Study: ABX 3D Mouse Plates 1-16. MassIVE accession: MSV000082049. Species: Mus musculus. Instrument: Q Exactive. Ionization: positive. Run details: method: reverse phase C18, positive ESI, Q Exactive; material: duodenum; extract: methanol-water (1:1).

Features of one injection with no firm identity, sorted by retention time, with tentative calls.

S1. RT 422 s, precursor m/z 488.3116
# s, >30%
445.2700 [C21H43NaO6P+] / 186.9684 / 176.9925 [C3H7NaO5P+]
# m, 10-30%
446.2750
# w, <10%
488.3115 [precursor] / 474.2006 / 473.1979 / 435.9669 / 422.6802 / 337.2038 / 319.1939 / 224.9847 / 204.9792 / 195.0029 [C3H9NaO6P+] / 168.9579 / 145.9977 [C2H6NNaO3P+] / 101.8542
Result: Ion formula C23H48NNaO6P+; adduct and structure open. A better scan would help confirm this.

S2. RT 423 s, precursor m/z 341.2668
# s, >30%
341.2670 [precursor]
# m, 10-30%
71.0859 [C5H11+] / 57.0704 [C4H9+]
# w, <10%
137.1329 [C10H17+] / 123.1170 [C9H15+] / 109.1013 [C8H13+] / 97.1015 [C7H13+] / 95.0858 [C7H11+] / 85.1014 [C6H13+] / 83.0857 [C6H11+] / 81.0702 [C6H9+] / 69.0702 [C5H9+] / 67.0547 [C5H7+] / 57.0340 [C3H5O+] / 55.0548 [C4H7+]
Result: Ion formula probably C18H38NaO4+. Another ion of the same compound would help confirm this.

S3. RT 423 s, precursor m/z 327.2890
# s, >30%
327.2910 [precursor] / 95.0156 / 71.0859 [C5H11+] / 57.0704 [C4H9+]
# m, 10-30%
266.9412 / 186.2219 / 95.0854 [C7H11+] / 89.0594 / 85.1015 [C6H13+]
# w, <10%
135.0144 / 66.0152 / 59.9793 / 58.0779
Result: Tentatively the lipid MG 17:0 (C20H40O4, [M+H-H2O]+). A better scan would help confirm this.

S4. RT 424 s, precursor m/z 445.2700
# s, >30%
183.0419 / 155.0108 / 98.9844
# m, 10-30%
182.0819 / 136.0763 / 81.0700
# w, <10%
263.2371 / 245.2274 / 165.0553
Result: Small ions: 136.0763 C8H10NO+, 81.0700 C6H9+. Commonly read as 136.0763 (tyrosine immonium), though other structures fit. No formula scored well. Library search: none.

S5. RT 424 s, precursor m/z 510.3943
# s, >30%
104.1072 [C5H14NO+]
# m, 10-30%
510.3932 [precursor] / 184.0735 [C5H15NO4P+] / 88.0395 [C3H6NO2+] / 86.0967 [C5H12N+]
# w, <10%
155.0105 [C3H8O5P+] / 72.0810 [C4H10N+]
Result: Likely formula C26H56NO6P ([M+H]+, ion C26H57NO6P+).

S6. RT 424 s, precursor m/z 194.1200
# s, >30%
194.1178 [precursor] / 135.0443 [C8H7O2+]
# m, 10-30%
58.0656 [C3H8N+]
# w, <10%
188.9251 / 89.0599
Result: Likely formula C11H15NO2 ([M+H]+, ion C11H16NO2+).
Chance of each structure for C11H15NO2 [M+H]+: Butyl 4-aminobenzoate, CCCCOC(=O)c1ccc(N)cc1 0.30; pentyl pyridine-4-carboxylate, CCCCCOC(=O)c1ccncc1 0.07; other 0.63

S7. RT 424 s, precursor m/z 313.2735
# s, >30%
313.2741 [precursor] / 227.9359 / 95.0857 [C7H11+] / 85.1013 [C6H13+] / 71.0858 [C5H11+] / 57.0704 [C4H9+]
# m, 10-30%
308.9000 / 83.0857 [C6H11+] / 57.0340 [C3H5O+]
# w, <10%
231.8839 / 218.8695 / 209.0443 / 188.9248 / 183.9458 / 181.9306 / 120.0483 / 116.1082 / 109.1013 [C8H13+] / 102.9234 / 81.0703 [C6H9+] / 69.0700 [C5H9+] / 67.0548 [C5H7+]
Result: Likely the lipid MG 16:0 (C19H38O4, [M+H-H2O]+).

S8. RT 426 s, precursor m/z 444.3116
# s, >30%
182.0815 [C9H12NO3+] / 165.0549 [C9H9O3+] / 136.0760 [C8H10NO+]
# w, <10%
398.3068 [C26H40NO2+] / 183.0849 / 147.0442 [C9H7O2+] / 123.0442 [C7H7O2+] / 119.0494 [C8H7O+] / 95.0856 [C7H11+] / 81.0702 [C6H9+] / 67.0546 [C5H7+]
Result: Tentatively the lipid FA 18:2 amide of tyrosine (C27H41NO4, [M+H]+).

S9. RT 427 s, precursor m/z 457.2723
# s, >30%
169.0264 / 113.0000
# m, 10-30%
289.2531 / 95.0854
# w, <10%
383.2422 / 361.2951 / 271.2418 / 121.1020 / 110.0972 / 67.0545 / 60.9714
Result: Tentative formulas, best first: C24H42O6P+ (score 0.59, explains 89%). If right, neutral C24H41O6P, [M+H]+. Under C24H42O6P+: fragments: 289.2531 C20H33O+, 271.2418 C20H31+, 169.0264 C4H10O5P+, 121.1020 C9H13+, 113.0000 CH6O4P+, 95.0854 C7H11+, 67.0545 C5H7+. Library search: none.

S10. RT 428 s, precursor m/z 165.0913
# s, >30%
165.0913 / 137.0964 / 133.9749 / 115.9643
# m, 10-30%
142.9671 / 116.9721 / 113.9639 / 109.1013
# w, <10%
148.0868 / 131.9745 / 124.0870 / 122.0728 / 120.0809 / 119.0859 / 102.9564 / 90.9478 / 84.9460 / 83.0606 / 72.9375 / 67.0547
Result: Ion formula probably C10H13O2+. Some main peaks are unassigned, so the spectrum may be mixed.

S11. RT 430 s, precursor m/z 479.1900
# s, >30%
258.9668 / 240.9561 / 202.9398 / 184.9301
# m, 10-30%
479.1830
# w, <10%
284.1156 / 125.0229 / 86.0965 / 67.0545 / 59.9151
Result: Small ions: 86.0965 C5H12N+, 67.0545 C5H7+. No formula scored well. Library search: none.

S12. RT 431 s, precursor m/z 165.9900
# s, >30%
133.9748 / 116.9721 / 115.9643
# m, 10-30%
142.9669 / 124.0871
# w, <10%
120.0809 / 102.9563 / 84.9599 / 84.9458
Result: Reads as inorganic or metal-containing ion.

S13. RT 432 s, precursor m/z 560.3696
# s, >30%
104.1072 [C5H14NO+]
# m, 10-30%
501.2958 [C24H47NaO7P+] / 146.9820 [C2H5NaO4P+] / 86.0967 [C5H12N+]
# w, <10%
100.1123 [C6H14N+]
Result: Likely the lipid LPC 19:0 (C27H56NO7P, [M+Na]+).

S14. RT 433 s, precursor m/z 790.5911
# s, >30%
133.0862 [C6H13O3+] / 89.0598 [C4H9O2+]
# m, 10-30%
87.0446 [C4H7O2+]
# w, <10%
664.9872 / 457.7406 / 408.7401 / 302.7757 / 177.1127 [C8H17O4+] / 104.1071 / 86.0964 / 69.9869
Result: Ion formula probably C39H84NO14+.
Chance of each structure for C39H80O14 [M+NH4]+: CCCCCCCCCCCCCOCCOCCOCCOCCOCCOCCOCCOCCOCCOCCOCCOCCOCCO 0.47; other 0.53

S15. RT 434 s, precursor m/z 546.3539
# s, >30%
104.1071 [C5H14NO+]
# m, 10-30%
487.2810 [C23H45NaO7P+] / 146.9817 [C2H5NaO4P+] / 86.0967 [C5H12N+]
# w, <10%
341.3062 [C21H41O3+]
Result: Likely formula C26H54NO7P ([M+Na]+, ion C26H54NNaO7P+).

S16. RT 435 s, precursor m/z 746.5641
# s, >30%
133.0861 [C6H13O3+] / 89.0599 [C4H9O2+]
# m, 10-30%
177.1127 [C8H17O4+]
# w, <10%
87.0442 [C4H7O2+]
Result: Likely formula C37H76O13 ([M+NH4]+, ion C37H80NO13+). Class: Organooxygen compounds.
Chance of each structure for C37H76O13 [M+NH4]+: CCCCCCCCCCCCCOCCOCCOCCOCCOCCOCCOCCOCCOCCOCCOCCOCCO 0.46; CC(C)CCCCCCCCCCOCCOCCOCCOCCOCCOCCOCCOCCOCCOCCOCCOCCO 0.04; other 0.50

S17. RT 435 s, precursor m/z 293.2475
# s, >30%
109.1014 [C8H13+] / 95.0857 [C7H11+] / 81.0702 [C6H9+] / 67.0547 [C5H7+]
# m, 10-30%
293.2503 [precursor] / 173.1331 / 137.1328 [C10H17+] / 135.1171 [C10H15+] / 123.1170 [C9H15+] / 121.1015 [C9H13+] / 107.0860 [C8H11+] / 93.0701 [C7H9+]
# w, <10%
261.2217 [C18H29O+] / 243.2109 [C18H27+] / 187.1485 / 159.1174 [C12H15+] / 149.1325 [C11H17+] / 145.1013 [C11H13+] / 133.1015 [C10H13+] / 131.0856 [C10H11+] / 79.0546 [C6H7+] / 69.0703 [C5H9+]
Result: Tentatively the lipid FA 18:3 methyl ester (C19H32O2, [M+H]+).

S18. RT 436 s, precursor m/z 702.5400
# s, >30%
133.0861 [C6H13O3+] / 89.0598 [C4H9O2+]
# m, 10-30%
184.0735 [C9H12O4+•] / 177.1128 [C8H17O4+]
# w, <10%
87.0442 [C4H7O2+]
Result: Likely formula C35H72O12 ([M+NH4]+, ion C35H76NO12+).
Chance of each structure for C35H72O12 [M+NH4]+: CCCCCCCCCCCCCOCCOCCOCCOCCOCCOCCOCCOCCOCCOCCOCCO 0.46; CC(C)CCCCCCCCCCOCCOCCOCCOCCOCCOCCOCCOCCOCCOCCOCCO 0.04; other 0.50

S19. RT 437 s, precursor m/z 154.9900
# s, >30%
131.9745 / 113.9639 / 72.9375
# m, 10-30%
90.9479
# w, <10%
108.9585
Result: Reads as inorganic or metal-containing ion.

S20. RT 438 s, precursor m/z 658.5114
# s, >30%
133.0862 [C6H13O3+] / 89.0599 [C4H9O2+]
# m, 10-30%
177.1125 [C8H17O4+]
# w, <10%
459.2806 [C20H43O11+] / 87.0442 [C4H7O2+]
Result: Likely formula C33H68O11 ([M+NH4]+, ion C33H72NO11+). Class: Organooxygen compounds.
Chance of each structure for C33H68O11 [M+NH4]+: C13-Alcohol-10-ethoxylate, CCCCCCCCCCCCCOCCOCCOCCOCCOCCOCCOCCOCCOCCOCCO 0.23; CCCCCCCCCCCC(C)OCCOCCOCCOCCOCCOCCOCCOCCOCCOCCO 0.20; CC(C)CCCCCCCCCCOCCOCCOCCOCCOCCOCCOCCOCCOCCOCCO 0.05; other 0.52

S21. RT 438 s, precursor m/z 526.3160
# s, >30%
341.3054 [C21H41O3+] / 184.0735 [C5H15NO4P+] / 155.0105 [C3H8O5P+] / 106.0500 [C3H8NO3+] / 104.1070 [C5H14NO+] / 88.0395 [C3H6NO2+]
# m, 10-30%
421.2743 / 185.0770 / 105.1107 / 98.9843 [H4O4P+] / 86.0966 [C5H12N+] / 85.1014 [C6H13+] / 71.0859 [C5H11+] / 60.0449 [C2H6NO+] / 57.0704 [C4H9+]
# w, <10%
354.3018 [C21H40NO3+] / 342.3091 / 95.0856 [C7H11+]
Result: Tentatively the lipid LPS 18:0 (C24H48NO9P, [M+H]+).

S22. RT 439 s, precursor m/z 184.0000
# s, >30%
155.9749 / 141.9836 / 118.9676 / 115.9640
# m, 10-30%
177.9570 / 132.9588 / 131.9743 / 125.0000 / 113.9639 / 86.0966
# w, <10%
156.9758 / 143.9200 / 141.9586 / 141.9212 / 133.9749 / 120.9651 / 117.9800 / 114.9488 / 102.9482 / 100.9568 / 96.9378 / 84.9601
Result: Reads as inorganic or metal-containing ion.
